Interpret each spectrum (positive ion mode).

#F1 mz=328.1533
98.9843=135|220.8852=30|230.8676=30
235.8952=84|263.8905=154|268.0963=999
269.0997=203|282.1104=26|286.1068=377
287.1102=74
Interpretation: Neutral losses: C3H6 to 286.1068. Tentative formulas, best first: C19H22NO4+ 0.30. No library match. Retention 5.0 min.

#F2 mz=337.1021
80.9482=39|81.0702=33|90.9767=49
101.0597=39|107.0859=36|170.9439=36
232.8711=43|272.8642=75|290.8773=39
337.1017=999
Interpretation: Ion formula probably C18H18NaO5+. A better scan would help confirm this. Retention 5.1 min.

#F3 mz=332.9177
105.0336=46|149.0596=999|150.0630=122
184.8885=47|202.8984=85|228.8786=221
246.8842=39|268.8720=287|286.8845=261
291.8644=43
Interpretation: Likely inorganic or metal-containing ion. Retention 5.1 min.

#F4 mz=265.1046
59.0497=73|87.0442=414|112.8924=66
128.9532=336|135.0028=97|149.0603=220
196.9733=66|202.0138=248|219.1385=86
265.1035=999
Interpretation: No formula scored well. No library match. Retention 4.2 min.

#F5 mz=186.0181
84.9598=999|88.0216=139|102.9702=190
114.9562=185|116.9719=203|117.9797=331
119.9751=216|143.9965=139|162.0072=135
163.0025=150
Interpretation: Reads as calcium adduct ion (CaC4H8N3O3+). Retention 4.5 min.

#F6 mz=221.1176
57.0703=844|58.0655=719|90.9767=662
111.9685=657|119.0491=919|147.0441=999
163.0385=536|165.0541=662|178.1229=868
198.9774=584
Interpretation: Likely formula C13H16O3 ([M+H]+, ion C13H17O3+). Some main peaks are unassigned, so the spectrum may be mixed. Retention 5.1 min.

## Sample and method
Species: Mus musculus
Acquired on: Q Exactive
Preparation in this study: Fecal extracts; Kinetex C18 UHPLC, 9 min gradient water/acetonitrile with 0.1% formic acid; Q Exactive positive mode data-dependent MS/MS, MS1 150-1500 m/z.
Run type: standard
Strain: C57BL/6N
Method: C18 UHPLC, Q Exactive, positive mode
Material: feces
Data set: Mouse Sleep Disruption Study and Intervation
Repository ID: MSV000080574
